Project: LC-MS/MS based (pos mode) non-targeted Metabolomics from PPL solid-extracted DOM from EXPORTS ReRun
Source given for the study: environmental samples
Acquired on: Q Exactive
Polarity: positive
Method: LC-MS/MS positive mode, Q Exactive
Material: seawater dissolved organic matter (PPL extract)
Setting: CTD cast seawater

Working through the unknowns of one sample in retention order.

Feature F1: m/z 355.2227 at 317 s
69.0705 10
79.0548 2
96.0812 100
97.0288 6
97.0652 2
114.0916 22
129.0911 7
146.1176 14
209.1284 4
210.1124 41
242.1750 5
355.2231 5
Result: Ion C18H31N2O5+, likely [M+H]+ of C18H30N2O5; structure open.
Peak formulas, by exact mass: 69.0705 C5H9+; 96.0812 C6H10N+; 97.0288 C5H5O2+; 114.0916 C6H12NO+; 129.0911 C7H13O2+; 146.1176 C7H16NO2+; 210.1124 C11H16NO3+ (loss of C7H15NO2); 242.1750 C13H24NO3+ (loss of C5H7NO2); 355.2231 C18H31N2O5+ (precursor)

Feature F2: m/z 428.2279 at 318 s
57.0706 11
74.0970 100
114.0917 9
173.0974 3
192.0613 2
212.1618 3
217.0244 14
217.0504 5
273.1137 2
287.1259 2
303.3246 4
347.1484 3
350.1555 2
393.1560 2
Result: Small ions: 114.0917 C6H12NO+, 74.0970 C4H12N+.

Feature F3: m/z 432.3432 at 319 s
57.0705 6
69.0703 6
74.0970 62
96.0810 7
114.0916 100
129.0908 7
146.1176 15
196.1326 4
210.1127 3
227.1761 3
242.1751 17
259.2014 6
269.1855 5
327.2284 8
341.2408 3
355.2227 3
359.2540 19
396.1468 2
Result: Formula candidates: C22H46N3O5+ (72% of fragment height). Under C22H46N3O5+: fragments: 359.2540 C18H35N2O5+, 259.2014 C13H27N2O3+, 242.1751 C13H24NO3+, 146.1176 C7H16NO2+, 129.0908 C7H13O2+, 114.0916 C6H12NO+, 96.0810 C6H10N+, 74.0970 C4H12N+, 69.0703 C5H9+, 57.0705 C4H9+.

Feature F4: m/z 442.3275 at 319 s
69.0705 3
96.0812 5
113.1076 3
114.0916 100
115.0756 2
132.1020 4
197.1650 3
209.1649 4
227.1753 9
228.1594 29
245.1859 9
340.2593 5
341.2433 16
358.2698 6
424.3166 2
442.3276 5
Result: Ion C23H44N3O5+, likely [M+H]+ of C23H43N3O5; structure open.
Peak formulas, by exact mass: 96.0812 C6H10N+; 114.0916 C6H12NO+; 132.1020 C6H14NO2+; 209.1649 C12H21N2O+; 227.1753 C12H23N2O2+; 228.1594 C12H22NO3+; 245.1859 C12H25N2O3+ (loss of C11H19NO2); 442.3276 C23H44N3O5+ (precursor)

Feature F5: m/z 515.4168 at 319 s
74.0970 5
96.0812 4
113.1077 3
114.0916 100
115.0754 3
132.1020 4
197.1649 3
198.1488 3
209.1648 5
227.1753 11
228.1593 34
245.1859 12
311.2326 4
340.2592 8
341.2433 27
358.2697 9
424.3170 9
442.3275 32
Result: Small ions: 114.0916 C6H12NO+, 74.0970 C4H12N+. Formula candidates: C27H55N4O5+ (52% of fragment height).

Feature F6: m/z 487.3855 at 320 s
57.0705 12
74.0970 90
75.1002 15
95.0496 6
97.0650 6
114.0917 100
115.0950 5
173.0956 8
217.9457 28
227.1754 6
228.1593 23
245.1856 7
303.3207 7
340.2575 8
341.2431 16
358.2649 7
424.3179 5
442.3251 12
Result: Small ions: 114.0917 C6H12NO+, 97.0650 C6H9O+, 95.0496 C6H7O+, 74.0970 C4H12N+, 57.0705 C4H9+. Formula candidates: C25H51N4O5+ (54% of fragment height).

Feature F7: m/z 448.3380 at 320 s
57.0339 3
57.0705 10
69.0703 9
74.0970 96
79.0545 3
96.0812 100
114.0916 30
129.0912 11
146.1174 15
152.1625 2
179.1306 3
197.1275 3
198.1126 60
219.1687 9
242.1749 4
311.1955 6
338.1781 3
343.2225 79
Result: Ion C22H46N3O6+, likely [2M+NH4]+ of C11H21NO3; structure open. This ion alone may not settle the call.
Peak formulas, by exact mass: 57.0705 C4H9+; 69.0703 C5H9+; 74.0970 C4H12N+; 96.0812 C6H10N+; 114.0916 C6H12NO+; 129.0912 C7H13O2+; 146.1174 C7H16NO2+; 198.1126 C10H16NO3+

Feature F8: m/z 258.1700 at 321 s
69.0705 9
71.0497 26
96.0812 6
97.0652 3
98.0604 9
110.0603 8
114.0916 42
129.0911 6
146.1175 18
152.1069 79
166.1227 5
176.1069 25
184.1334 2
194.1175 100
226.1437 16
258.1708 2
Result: Ion C13H24NO4+, likely [M+H]+ of C13H23NO4; structure open. Class: Fatty Acyls.
Peak formulas, by exact mass: 69.0705 C5H9+ (loss of C8H15NO4); 71.0497 C4H7O+ (loss of C9H17NO3); 96.0812 C6H10N+ (loss of C7H14O4); 98.0604 C5H8NO+ (loss of C8H16O3); 110.0603 C6H8NO+ (loss of C7H16O3); 114.0916 C6H12NO+ (loss of C7H12O3); 129.0911 C7H13O2+ (loss of C6H11NO2); 146.1175 C7H16NO2+ (loss of C6H8O2); 152.1069 C9H14NO+ (loss of C4H10O3); 166.1227 C10H16NO+ (loss of C3H8O3); 176.1069 C11H14NO+ (loss of C2H10O3); 194.1175 C11H16NO2+ (loss of C2H8O2); 226.1437 C12H20NO3+ (loss of CH4O); 258.1708 C13H24NO4+ (precursor)
